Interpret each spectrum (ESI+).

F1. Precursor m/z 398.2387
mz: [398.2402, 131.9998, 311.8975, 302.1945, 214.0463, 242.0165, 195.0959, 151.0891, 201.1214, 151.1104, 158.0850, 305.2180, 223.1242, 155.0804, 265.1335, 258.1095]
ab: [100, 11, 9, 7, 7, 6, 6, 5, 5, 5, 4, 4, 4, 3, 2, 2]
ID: Likely formula C21H33N3O3 ([M+Na]+, ion C21H33N3NaO3+). Another ion of the same compound would help confirm this. (p = 0.72). Observed at 2.7 min.

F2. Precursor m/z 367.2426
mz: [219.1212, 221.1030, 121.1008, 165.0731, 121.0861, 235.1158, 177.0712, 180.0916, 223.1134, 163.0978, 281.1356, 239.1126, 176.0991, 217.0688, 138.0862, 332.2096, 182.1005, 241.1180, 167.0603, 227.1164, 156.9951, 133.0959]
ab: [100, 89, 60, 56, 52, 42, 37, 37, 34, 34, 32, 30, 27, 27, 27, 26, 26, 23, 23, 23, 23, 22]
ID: Small ions: 133.0959 C5H13N2O2+, 121.0861 C5H13O3+. Observed at 2.5 min.

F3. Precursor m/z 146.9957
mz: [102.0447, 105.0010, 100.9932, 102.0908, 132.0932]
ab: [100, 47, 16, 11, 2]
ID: Ion formula probably C4H4ClN2O2+. A better scan would help confirm this. Some main peaks are unassigned, so the spectrum may be mixed. Observed at 0.7 min.

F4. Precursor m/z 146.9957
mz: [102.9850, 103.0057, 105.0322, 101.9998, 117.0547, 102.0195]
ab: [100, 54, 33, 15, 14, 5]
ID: Ion formula probably C4H4ClN2O2+. A better scan would help confirm this. Some main peaks are unassigned, so the spectrum may be mixed. Observed at 1.0 min.

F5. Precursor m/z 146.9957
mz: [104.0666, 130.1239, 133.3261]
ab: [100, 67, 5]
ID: Ion formula probably C4H4ClN2O2+. A better scan would help confirm this. Some main peaks are unassigned, so the spectrum may be mixed. Observed at 0.7 min.

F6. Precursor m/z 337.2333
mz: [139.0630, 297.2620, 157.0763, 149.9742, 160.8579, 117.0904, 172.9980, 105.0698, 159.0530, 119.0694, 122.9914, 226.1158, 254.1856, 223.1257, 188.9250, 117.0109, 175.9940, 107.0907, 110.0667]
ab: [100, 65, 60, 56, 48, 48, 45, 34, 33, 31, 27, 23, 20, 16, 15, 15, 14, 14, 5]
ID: Small ions: 119.0694 C5H11O3+, 105.0698 C8H9+. Observed at 2.6 min.

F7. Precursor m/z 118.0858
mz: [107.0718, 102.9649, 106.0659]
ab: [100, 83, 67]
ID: Composition C5H12NO2+; not identified further. Some main peaks are unassigned, so the spectrum may be mixed. Observed at 1.8 min.

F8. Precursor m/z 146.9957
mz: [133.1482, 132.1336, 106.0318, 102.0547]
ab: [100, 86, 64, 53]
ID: Ion formula probably C4H4ClN2O2+. A better scan would help confirm this. Some main peaks are unassigned, so the spectrum may be mixed. Observed at 0.9 min.

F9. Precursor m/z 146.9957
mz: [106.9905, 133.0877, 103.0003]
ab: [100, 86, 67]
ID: Ion formula probably C5HFN2NaO+. Some main peaks are unassigned, so the spectrum may be mixed. Observed at 0.7 min.

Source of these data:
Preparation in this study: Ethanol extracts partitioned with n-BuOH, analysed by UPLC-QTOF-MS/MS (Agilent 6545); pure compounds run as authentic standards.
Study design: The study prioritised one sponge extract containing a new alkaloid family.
Run type: standard
Method: UPLC-QTOF MS/MS, Agilent 6545
Data set: Marine Specimens Lab
MassIVE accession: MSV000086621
